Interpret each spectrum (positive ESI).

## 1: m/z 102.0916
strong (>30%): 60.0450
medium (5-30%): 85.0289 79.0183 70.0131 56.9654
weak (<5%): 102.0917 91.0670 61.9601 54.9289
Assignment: Mass differences fit C3H6 to 60.0450. Small ions: 60.0450 C2H6NO+. Observed at 15.3 min.

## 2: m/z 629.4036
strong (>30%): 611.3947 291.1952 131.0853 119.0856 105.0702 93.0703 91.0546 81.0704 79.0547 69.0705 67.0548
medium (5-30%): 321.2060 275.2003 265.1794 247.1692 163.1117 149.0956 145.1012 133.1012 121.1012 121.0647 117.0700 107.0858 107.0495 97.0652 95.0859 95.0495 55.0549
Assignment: Ion C37H57O8+, likely [M+H]+ of C37H56O8; structure open. (p = 0.74). Observed at 15.6 min.
Peak formulas, by exact mass: 55.0549 = C4H7+; 67.0548 = C5H7+; 69.0705 = C5H9+; 79.0547 = C6H7+; 81.0704 = C6H9+; 91.0546 = C7H7+; 93.0703 = C7H9+; 95.0495 = C6H7O+; 95.0859 = C7H11+; 97.0652 = C6H9O+; 105.0702 = C8H9+; 107.0495 = C7H7O+; 107.0858 = C8H11+; 117.0700 = C9H9+; 119.0856 = C9H11+; 121.0647 = C8H9O+; 121.1012 = C9H13+; 131.0853 = C10H11+; 133.1012 = C10H13+; 145.1012 = C11H13+; 149.0956 = C10H13O+; 163.1117 = C11H15O+; 247.1692 = C16H23O2+; 275.2003 = C18H27O2+; 321.2060 = C19H29O4+; 611.3947 = C37H55O7+ loss of H2O

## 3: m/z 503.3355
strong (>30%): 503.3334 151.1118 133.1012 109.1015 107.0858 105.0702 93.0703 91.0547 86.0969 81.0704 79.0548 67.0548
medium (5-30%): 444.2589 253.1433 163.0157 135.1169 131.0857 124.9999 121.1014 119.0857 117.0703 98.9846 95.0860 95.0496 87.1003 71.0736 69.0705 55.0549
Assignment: Small ions: 151.1118 C10H15O+, 135.1169 C10H15+, 133.1012 C10H13+, 131.0857 C10H11+, 121.1014 C9H13+, 119.0857 C9H11+, 117.0703 C9H9+, 109.1015 C8H13+, 107.0858 C8H11+, 105.0702 C8H9+, 95.0860 C7H11+, 95.0496 C6H7O+, 93.0703 C7H9+, 91.0547 C7H7+, 86.0969 C5H12N+, 81.0704 C6H9+, 79.0548 C6H7+, 69.0705 C5H9+, 67.0548 C5H7+, 55.0549 C4H7+. Possible markers: 91.0547 (benzyl or tropylium), 86.0969 (leucine or isoleucine immonium). Observed at 15.7 min.

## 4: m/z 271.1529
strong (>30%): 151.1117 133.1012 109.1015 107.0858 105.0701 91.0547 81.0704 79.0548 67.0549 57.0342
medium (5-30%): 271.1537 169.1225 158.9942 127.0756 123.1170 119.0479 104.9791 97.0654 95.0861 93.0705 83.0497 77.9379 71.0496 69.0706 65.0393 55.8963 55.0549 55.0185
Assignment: Ion formula probably C14H23O5+. (p = 0.74). Observed at 15.7 min.
Peak formulas, by exact mass: 55.0185 = C3H3O+; 55.0549 = C4H7+; 57.0342 = C3H5O+; 65.0393 = C5H5+; 67.0549 = C5H7+; 69.0706 = C5H9+; 71.0496 = C4H7O+; 79.0548 = C6H7+ loss of C8H16O5; 81.0704 = C6H9+ loss of C8H14O5; 83.0497 = C5H7O+ loss of C9H16O4; 91.0547 = C7H7+ loss of C7H16O5; 93.0705 = C7H9+ loss of C7H14O5; 95.0861 = C7H11+ loss of C7H12O5; 97.0654 = C6H9O+ loss of C8H14O4; 105.0701 = C8H9+ loss of C6H14O5; 107.0858 = C8H11+ loss of C6H12O5; 109.1015 = C8H13+ loss of C6H10O5; 123.1170 = C9H15+ loss of C5H8O5; 127.0756 = C7H11O2+ loss of C7H12O3; 133.1012 = C10H13+ loss of C4H10O5; 151.1117 = C10H15O+ loss of C4H8O4; 169.1225 = C10H17O2+ loss of C4H6O3; 271.1537 = C14H23O5+ (precursor)

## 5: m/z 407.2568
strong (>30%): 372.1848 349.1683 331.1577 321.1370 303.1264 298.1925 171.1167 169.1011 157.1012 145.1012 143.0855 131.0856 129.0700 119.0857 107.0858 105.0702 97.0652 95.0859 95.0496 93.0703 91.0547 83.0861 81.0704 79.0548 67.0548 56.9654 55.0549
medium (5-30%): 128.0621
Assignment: Formula candidates: C27H35O3+ (score 0.65, explains 74%). Assuming C27H35O3+: fragments: 171.1167 C13H15+, 169.1011 C13H13+, 157.1012 C12H13+, 145.1012 C11H13+, 143.0855 C11H11+, 131.0856 C10H11+, 129.0700 C10H9+, 119.0857 C9H11+, 107.0858 C8H11+, 105.0702 C8H9+, 97.0652 C6H9O+, 95.0859 C7H11+, 95.0496 C6H7O+, 93.0703 C7H9+, 91.0547 C7H7+, 83.0861 C6H11+, 81.0704 C6H9+, 79.0548 C6H7+, 67.0548 C5H7+, 55.0549 C4H7+. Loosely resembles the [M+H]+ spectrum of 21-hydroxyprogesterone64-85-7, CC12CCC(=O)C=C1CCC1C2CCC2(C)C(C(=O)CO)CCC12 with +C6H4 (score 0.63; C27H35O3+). Observed at 15.7 min.

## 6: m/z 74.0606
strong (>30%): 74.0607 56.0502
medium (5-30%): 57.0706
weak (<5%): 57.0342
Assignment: Ion formula probably C3H8NO+. (p = 0.89). Observed at 16.0 min.
Peak formulas, by exact mass: 56.0502 = C3H6N+ loss of H2O; 57.0342 = C3H5O+ loss of NH3; 74.0607 = C3H8NO+ (precursor)
Structure candidates for C3H7NO [M+H]+, most likely first: 0.15 2-aminoprop-2-en-1-ol, C=C(N)CO; 0.11 N-Methylacetamide, CNC(C)=O; 0.09 Propanamide, CCC(N)=O; 0.08 3-aminoprop-2-en-1-ol, NC=CCO; 0.07 Aminoacetone, CC(=O)CN; 0.50 something else

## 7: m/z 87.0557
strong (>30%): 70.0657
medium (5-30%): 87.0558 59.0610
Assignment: Small ions: 59.0610 C2H7N2+. Observed at 16.5 min.

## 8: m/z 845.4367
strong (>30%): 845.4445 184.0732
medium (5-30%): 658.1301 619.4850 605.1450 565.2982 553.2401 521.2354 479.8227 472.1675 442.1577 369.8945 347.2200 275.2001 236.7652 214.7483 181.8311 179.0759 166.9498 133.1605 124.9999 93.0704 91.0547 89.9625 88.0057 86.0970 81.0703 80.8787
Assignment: Small ions: 93.0704 C7H9+, 91.0547 C7H7+, 86.0970 C5H12N+, 81.0703 C6H9+. Possible markers: 91.0547 (benzyl or tropylium). Observed at 16.5 min.

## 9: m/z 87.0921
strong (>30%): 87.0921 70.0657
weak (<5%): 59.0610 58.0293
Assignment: Ion C4H11N2+, likely [M+H]+ of C4H10N2; structure open. (p = 0.87). Observed at 16.7 min.
Peak formulas, by exact mass: 59.0610 = C2H7N2+ loss of C2H4; 70.0657 = C4H8N+ loss of NH3; 87.0921 = C4H11N2+ (precursor)

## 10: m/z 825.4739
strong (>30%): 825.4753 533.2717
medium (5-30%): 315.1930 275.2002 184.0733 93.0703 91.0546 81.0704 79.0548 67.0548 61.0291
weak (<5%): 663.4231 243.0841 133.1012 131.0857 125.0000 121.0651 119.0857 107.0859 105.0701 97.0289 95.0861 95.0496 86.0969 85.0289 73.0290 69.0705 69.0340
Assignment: Tentatively arabidopside B, CCC=CCC1C(=O)C=CC1CCCCCCCC(=O)OCC(COC1OC(CO)C(O)C(O)C1O)OC(=O)CCCCCCCC1C=CC(=O)C1CC=CCC or a related isomer (C45H70O12, [M+Na]+). (p = 0.52). Observed at 16.8 min.
Peak formulas, by exact mass: 61.0291 = C2H5O2+; 67.0548 = C5H7+; 69.0340 = C4H5O+; 79.0548 = C6H7+; 81.0704 = C6H9+; 91.0546 = C7H7+; 93.0703 = C7H9+; 95.0496 = C6H7O+; 105.0701 = C8H9+; 184.0733 = C9H12O4+•; 315.1930 = C18H28NaO3+; 533.2717 = C27H42NaO9+; 825.4753 = C45H70NaO12+ (precursor)
Structure candidates for C45H70O12 [M+Na]+, most likely first: 0.30 arabidopside B, CCC=CCC1C(=O)C=CC1CCCCCCCC(=O)OCC(COC1OC(CO)C(O)C(O)C1O)OC(=O)CCCCCCCC1C=CC(=O)C1CC=CCC; 0.03 CCC=CCC1C(=O)C=CC1CCCCCCCC(=O)OCC(COC(=O)CCCCCCCC1C=CC(=O)C1CC=CCC)OC1OC(CO)C(O)C(O)C1O (in silico); 0.67 something else

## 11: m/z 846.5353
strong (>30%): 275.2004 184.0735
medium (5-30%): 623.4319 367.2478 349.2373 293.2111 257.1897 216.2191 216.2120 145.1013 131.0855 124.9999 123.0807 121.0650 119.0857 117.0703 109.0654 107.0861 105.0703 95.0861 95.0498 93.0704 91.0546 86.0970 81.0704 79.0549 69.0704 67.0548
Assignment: Small ions: 145.1013 C11H13+, 131.0855 C10H11+, 123.0807 C8H11O+, 121.0650 C8H9O+, 119.0857 C9H11+, 117.0703 C9H9+, 109.0654 C7H9O+, 107.0861 C8H11+, 105.0703 C8H9+, 95.0861 C7H11+, 95.0498 C6H7O+, 93.0704 C7H9+, 91.0546 C7H7+, 86.0970 C5H12N+, 81.0704 C6H9+, 79.0549 C6H7+, 69.0704 C5H9+, 67.0548 C5H7+. Possible markers: 91.0546 (benzyl or tropylium). Observed at 16.9 min.

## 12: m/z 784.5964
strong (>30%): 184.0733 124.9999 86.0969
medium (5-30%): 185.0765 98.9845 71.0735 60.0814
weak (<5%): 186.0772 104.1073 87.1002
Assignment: Small ions: 86.0969 C5H12N+, 60.0814 C3H10N+. Observed at 17.0 min.

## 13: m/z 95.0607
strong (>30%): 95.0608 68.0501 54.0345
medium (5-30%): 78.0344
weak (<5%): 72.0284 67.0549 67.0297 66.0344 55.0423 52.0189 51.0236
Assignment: Mass differences fit NH3 to 78.0344, HCN to 68.0501. Small ions: 78.0344 C5H4N+, 68.0501 C4H6N+, 67.0549 C5H7+, 54.0345 C3H4N+. Observed at 17.1 min.

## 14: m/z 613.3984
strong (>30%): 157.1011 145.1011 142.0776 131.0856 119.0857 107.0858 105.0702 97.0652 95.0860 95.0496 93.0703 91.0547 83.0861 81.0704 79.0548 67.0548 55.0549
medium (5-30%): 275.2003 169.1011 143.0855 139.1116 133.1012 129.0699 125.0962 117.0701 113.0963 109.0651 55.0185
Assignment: Small ions: 169.1011 C13H13+, 157.1011 C12H13+, 145.1011 C11H13+, 143.0855 C11H11+, 133.1012 C10H13+, 131.0856 C10H11+, 129.0699 C10H9+, 125.0962 C8H13O+, 119.0857 C9H11+, 117.0701 C9H9+, 113.0963 C7H13O+, 109.0651 C7H9O+, 107.0858 C8H11+, 105.0702 C8H9+, 97.0652 C6H9O+, 95.0860 C7H11+, 95.0496 C6H7O+, 93.0703 C7H9+, 91.0547 C7H7+, 83.0861 C6H11+, 81.0704 C6H9+, 79.0548 C6H7+, 67.0548 C5H7+, 55.0549 C4H7+, 55.0185 C3H3O+. Possible markers: 91.0547 (benzyl or tropylium). Formula candidates: C39H53N2O4+ (score 0.43, explains 100%). Observed at 17.1 min.

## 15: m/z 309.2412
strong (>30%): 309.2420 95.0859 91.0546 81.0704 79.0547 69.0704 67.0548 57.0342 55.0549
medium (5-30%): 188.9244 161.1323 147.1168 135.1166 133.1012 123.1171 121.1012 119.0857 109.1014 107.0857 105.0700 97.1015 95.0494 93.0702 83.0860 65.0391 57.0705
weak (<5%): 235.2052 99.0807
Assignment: Tentatively the lipid MG 16:2 (C19H34O4, [M+H-H2O]+). (p = 0.58). Observed at 17.2 min.
Peak formulas, by exact mass: 55.0549 = C4H7+; 57.0342 = C3H5O+; 57.0705 = C4H9+; 65.0391 = C5H5+; 67.0548 = C5H7+; 69.0704 = C5H9+; 79.0547 = C6H7+; 81.0704 = C6H9+; 83.0860 = C6H11+; 91.0546 = C7H7+; 93.0702 = C7H9+; 95.0494 = C6H7O+; 95.0859 = C7H11+; 97.1015 = C7H13+; 99.0807 = C6H11O+; 105.0700 = C8H9+; 107.0857 = C8H11+; 109.1014 = C8H13+; 119.0857 = C9H11+ loss of C10H22O3; 121.1012 = C9H13+ loss of C10H20O3; 123.1171 = C9H15+ loss of C10H18O3; 133.1012 = C10H13+ loss of C9H20O3; 135.1166 = C10H15+ loss of C9H18O3; 147.1168 = C11H15+ loss of C8H18O3; 161.1323 = C12H17+ loss of C7H16O3; 309.2420 = C19H33O3+ (precursor)

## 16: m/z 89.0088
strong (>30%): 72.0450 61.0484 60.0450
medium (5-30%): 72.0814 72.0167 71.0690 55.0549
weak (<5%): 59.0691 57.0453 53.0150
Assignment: Unknown. Observed at 17.2 min.

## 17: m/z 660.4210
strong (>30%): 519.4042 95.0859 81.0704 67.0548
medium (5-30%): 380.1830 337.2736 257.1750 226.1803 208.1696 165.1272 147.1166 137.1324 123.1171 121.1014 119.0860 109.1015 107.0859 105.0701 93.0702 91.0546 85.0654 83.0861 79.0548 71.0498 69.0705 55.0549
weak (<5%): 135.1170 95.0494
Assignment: Ion formula probably C34H63NO9P+. Observed at 17.2 min.
Peak formulas, by exact mass: 55.0549 = C4H7+; 67.0548 = C5H7+; 69.0705 = C5H9+; 71.0498 = C4H7O+; 79.0548 = C6H7+; 81.0704 = C6H9+; 83.0861 = C6H11+; 85.0654 = C5H9O+; 91.0546 = C7H7+; 93.0702 = C7H9+; 95.0494 = C6H7O+; 95.0859 = C7H11+; 105.0701 = C8H9+; 107.0859 = C8H11+; 109.1015 = C8H13+; 119.0860 = C9H11+; 121.1014 = C9H13+; 123.1171 = C9H15+; 135.1170 = C10H15+; 137.1324 = C10H17+; 147.1166 = C11H15+; 165.1272 = C11H17O+; 208.1696 = C13H22NO+; 226.1803 = C13H24NO2+; 257.1750 = C14H25O4+; 337.2736 = C21H37O3+; 380.1830 = C16H31NO7P+; 519.4042 = C32H55O5+ loss of C2H8NO4P

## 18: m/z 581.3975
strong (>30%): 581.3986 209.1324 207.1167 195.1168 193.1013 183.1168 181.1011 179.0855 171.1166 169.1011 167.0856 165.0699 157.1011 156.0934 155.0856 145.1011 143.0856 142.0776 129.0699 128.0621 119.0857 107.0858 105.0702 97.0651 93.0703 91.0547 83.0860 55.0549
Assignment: Ion formula probably C40H53O3+. This ion alone may not settle the call. (p = 0.87). Observed at 17.3 min.
Peak formulas, by exact mass: 55.0549 = C4H7+; 83.0860 = C6H11+; 91.0547 = C7H7+; 93.0703 = C7H9+; 97.0651 = C6H9O+; 105.0702 = C8H9+; 107.0858 = C8H11+; 119.0857 = C9H11+; 128.0621 = C10H8+•; 129.0699 = C10H9+; 142.0776 = C11H10+•; 143.0856 = C11H11+; 145.1011 = C11H13+; 155.0856 = C12H11+; 156.0934 = C12H12+•; 157.1011 = C12H13+; 165.0699 = C13H9+; 167.0856 = C13H11+; 169.1011 = C13H13+; 171.1166 = C13H15+; 179.0855 = C14H11+; 181.1011 = C14H13+; 183.1168 = C14H15+; 193.1013 = C15H13+; 195.1168 = C15H15+; 207.1167 = C16H15+; 209.1324 = C16H17+; 581.3986 = C40H53O3+ (precursor)

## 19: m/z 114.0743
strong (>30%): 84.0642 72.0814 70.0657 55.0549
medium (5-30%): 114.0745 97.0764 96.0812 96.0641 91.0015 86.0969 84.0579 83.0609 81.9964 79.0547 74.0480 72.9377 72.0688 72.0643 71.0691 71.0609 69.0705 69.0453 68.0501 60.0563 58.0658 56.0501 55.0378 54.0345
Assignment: Mass differences fit H2O to 96.0641, CH2O to 84.0642, C2H2O to 72.0643. Observed at 17.3 min.

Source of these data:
Species: Arabidopsis thaliana
MS platform: Q Exactive
Study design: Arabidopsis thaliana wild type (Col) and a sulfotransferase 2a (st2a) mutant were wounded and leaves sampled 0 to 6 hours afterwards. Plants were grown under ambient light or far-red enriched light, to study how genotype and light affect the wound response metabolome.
Time: 1 h after wounding
Extract: methanol-water (1:1)
Setting: ambient light
Treatment: wounding
Method: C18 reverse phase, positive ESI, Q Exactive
Genotype: sulfotransferase 2a mutant
Material: leaves
Data set: Athaliana WT mutant 0-6h positive mode
Accession: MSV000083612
